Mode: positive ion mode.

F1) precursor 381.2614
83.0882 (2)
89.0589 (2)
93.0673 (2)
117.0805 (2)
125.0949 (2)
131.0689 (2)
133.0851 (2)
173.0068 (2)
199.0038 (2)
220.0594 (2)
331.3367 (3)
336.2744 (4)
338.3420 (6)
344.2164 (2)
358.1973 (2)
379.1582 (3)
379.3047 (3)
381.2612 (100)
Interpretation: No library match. Formula: undetermined. RT 7.8 min.

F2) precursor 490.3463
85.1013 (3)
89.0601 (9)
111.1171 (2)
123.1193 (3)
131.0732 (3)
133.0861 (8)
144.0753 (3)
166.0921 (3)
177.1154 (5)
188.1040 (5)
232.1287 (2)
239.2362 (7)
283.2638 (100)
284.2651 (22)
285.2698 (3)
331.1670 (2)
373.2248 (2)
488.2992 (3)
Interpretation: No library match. Formula: undetermined. Low-mass fragments fit 89.0601 C4H9O2+. RT 7.3 min.

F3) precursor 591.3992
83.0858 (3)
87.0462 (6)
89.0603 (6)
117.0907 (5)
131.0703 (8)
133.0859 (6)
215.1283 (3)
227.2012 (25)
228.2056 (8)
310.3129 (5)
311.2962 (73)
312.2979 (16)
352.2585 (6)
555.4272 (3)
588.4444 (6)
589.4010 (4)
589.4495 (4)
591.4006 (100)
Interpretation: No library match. Formula candidates: C31H56N2NaO7+ 0.08. Low-mass fragments fit 131.0703 C6H11O3+, 89.0603 C4H9O2+. RT 8.5 min.

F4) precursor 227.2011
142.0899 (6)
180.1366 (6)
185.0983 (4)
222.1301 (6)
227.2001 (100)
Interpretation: Best ion formula, uncertain: C14H27O2+. RT 7.0 min.

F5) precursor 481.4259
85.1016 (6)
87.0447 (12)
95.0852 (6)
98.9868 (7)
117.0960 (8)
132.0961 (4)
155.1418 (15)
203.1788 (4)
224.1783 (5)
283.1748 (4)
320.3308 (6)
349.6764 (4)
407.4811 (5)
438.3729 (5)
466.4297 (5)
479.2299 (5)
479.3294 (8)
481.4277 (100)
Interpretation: Best ion formula, uncertain: C30H57O4+. Another ion of the same compound would help confirm this. RT 8.9 min.

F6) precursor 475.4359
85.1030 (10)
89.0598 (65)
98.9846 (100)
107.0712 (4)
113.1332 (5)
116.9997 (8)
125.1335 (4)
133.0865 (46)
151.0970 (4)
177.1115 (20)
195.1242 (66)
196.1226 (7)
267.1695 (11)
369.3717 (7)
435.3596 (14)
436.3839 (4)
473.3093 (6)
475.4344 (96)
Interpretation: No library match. Formula: undetermined. Low-mass fragments fit 113.1332 C8H17+, 89.0598 C4H9O2+. Possible markers: 89.0598 (polyethylene glycol unit). RT 9.1 min.

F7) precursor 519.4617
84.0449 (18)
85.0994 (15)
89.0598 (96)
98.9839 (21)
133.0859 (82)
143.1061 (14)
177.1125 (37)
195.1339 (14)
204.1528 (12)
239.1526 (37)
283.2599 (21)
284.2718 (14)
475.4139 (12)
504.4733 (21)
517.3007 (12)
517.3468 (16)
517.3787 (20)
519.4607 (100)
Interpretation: Best ion formula, uncertain: C30H63O6+. This scan alone may not settle the call. RT 9.0 min.
Peak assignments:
  143.1061 C8H15O2+
  519.4607 precursor
Structure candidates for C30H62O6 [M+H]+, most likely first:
  CCCCCCCCCCOCCOCCOCCOCCOCCOCCCCCCCCCC 19%
  CCCCCCCCCCCCOCCOCCOCCOCCOCCOCCCCCCCC 6%
  CCCCCCCCCCCCCOCCOCCOCCOCCOCCOCCCCCCC 5%
  CCCCCCCCCCC(CCCCCCCC)COCCOCCOCCOCCOCCO 5%
  CCCCCCCCCCCCCCCCOCCOCCOCCOCCOCCOCCCC 4%
  something else 61%

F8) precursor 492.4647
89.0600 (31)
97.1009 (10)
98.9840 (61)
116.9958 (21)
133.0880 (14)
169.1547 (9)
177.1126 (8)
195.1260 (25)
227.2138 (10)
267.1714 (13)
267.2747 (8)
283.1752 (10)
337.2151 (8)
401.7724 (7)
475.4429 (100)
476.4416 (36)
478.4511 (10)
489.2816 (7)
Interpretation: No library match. Formula: undetermined. Low-mass fragments fit 97.1009 C7H13+, 89.0600 C4H9O2+. Possible markers: 89.0600 (polyethylene glycol unit). RT 9.1 min.

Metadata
Organism or sample type: Homo sapiens
Instrument: maXis impact HD
Method: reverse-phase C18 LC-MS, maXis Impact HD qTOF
Material: stool (fecal swab)
Extract: 90% ethanol-water
Title: American Gut Phase 1 - Metabolomics
Tags: human, stool, fecal, metabolome
